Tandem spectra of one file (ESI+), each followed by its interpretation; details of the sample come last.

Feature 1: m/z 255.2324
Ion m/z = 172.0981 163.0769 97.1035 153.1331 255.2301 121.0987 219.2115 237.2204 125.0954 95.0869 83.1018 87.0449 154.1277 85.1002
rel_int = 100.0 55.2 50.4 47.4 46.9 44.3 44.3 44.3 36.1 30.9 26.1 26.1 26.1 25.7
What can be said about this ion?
Ion formula probably C16H31O2+. Much of the strong signal is not assigned to this ion. Eluted at 450 s.

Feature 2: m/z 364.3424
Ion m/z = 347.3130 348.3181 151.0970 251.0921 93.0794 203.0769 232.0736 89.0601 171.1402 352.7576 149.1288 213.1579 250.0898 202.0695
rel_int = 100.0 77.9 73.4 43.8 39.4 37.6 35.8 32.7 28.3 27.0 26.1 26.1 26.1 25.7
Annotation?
Ion formula probably C20H46NO4+. The call may need more than this one scan. Much of the strong signal is not assigned to this ion. Eluted at 452 s.

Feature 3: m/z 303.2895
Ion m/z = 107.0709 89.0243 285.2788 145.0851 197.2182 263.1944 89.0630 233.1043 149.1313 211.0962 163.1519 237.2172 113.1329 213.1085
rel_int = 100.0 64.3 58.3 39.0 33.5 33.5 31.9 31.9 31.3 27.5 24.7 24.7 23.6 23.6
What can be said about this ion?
Ion formula probably C18H39O3+. Eluted at 452 s.

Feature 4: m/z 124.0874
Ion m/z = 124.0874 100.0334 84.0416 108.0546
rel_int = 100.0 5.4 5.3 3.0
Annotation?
Ion formula probably C6H10N3+. A better scan would help confirm this. Eluted at 453 s.

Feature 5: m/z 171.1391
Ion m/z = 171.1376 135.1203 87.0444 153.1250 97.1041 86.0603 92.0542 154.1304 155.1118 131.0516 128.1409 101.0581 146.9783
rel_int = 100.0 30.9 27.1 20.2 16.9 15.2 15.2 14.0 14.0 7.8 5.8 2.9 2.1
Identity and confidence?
C10H19O2+; most likely C10H18O2 as [M+H]+. No structure assigned. Eluted at 454 s.

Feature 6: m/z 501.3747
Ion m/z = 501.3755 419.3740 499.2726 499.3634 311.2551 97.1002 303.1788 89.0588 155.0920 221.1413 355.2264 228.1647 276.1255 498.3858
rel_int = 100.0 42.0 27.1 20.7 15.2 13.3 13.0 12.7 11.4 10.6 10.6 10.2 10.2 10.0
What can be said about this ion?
Ion formula probably C26H54NaO7+. This ion alone may not settle the call. Eluted at 456 s.

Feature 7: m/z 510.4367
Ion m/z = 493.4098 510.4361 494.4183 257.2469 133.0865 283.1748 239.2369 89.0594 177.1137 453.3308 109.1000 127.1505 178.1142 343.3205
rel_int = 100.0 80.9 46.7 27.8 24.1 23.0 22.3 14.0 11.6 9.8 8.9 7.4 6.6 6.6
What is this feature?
Precursor loses NH3 to 493.4098. Fragments with one fitting formula: 89.0594 C4H9O2+. No confident formula. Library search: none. Eluted at 467 s.

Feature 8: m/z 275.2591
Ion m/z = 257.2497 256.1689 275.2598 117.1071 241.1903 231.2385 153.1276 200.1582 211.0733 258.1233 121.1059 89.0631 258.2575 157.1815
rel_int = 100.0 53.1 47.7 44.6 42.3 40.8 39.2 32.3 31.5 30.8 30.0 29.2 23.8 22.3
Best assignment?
Ion formula probably C16H35O3+. A better scan would help confirm this. Much of the strong signal is not assigned to this ion. Eluted at 467 s.

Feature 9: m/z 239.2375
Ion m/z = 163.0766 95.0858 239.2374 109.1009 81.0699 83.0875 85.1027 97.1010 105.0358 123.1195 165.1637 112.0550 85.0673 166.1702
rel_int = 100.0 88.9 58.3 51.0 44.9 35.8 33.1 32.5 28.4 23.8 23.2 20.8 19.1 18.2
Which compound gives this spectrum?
Ion formula probably C16H31O+. Much of the strong signal is not assigned to this ion. Eluted at 468 s.

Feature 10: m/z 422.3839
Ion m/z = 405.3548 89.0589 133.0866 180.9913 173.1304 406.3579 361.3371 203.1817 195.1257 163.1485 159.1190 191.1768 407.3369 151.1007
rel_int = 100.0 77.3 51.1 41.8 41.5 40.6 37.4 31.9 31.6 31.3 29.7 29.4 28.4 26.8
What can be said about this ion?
Precursor loses NH3 to 405.3548. Fragments with one fitting formula: 163.1485 C12H19+, 89.0589 C4H9O2+. No confident formula. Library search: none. Eluted at 471 s.

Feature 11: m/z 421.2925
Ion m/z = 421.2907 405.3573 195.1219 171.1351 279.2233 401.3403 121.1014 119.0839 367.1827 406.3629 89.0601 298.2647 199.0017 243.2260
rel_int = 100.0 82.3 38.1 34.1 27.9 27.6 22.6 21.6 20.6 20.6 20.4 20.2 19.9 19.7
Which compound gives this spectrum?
Ion formula probably C23H42NaO5+. This ion alone may not settle the call. Much of the strong signal is not assigned to this ion. Eluted at 473 s.

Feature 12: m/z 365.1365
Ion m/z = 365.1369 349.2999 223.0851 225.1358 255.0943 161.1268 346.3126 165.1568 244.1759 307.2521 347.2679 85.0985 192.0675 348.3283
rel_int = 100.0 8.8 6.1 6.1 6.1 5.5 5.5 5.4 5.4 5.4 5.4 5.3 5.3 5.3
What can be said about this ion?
Ion formula C20H22NaO5+; adduct and structure open. This ion alone may not settle the call. Eluted at 473 s.

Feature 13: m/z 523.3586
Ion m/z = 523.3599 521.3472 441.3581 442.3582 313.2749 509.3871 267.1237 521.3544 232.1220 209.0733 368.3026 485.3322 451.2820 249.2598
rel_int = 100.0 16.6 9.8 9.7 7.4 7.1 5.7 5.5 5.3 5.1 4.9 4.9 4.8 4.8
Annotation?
Ion formula probably C28H52NaO7+. This ion alone may not settle the call. Eluted at 477 s.

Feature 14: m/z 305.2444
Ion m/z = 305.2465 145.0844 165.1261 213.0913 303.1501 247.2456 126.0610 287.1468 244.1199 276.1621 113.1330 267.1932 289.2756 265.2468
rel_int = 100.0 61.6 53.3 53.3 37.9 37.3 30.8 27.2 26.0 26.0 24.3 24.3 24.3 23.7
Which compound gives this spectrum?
Ion formula C18H34NaO2+; adduct and structure open. This ion alone may not settle the call. Much of the strong signal is not assigned to this ion. Eluted at 478 s.

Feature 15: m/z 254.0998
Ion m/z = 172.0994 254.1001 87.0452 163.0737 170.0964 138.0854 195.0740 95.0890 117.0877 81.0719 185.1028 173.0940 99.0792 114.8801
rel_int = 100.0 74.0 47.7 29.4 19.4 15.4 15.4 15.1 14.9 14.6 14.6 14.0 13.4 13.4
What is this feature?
Ion formula C10H17NNaO5+; adduct and structure open. A better scan would help confirm this. Eluted at 478 s.

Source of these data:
Organism or sample type: Homo sapiens
MS platform: maXis (Bruker Daltonics maXis series)
Preparation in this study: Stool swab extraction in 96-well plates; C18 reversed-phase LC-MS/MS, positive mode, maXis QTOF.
Material: human stool
Title: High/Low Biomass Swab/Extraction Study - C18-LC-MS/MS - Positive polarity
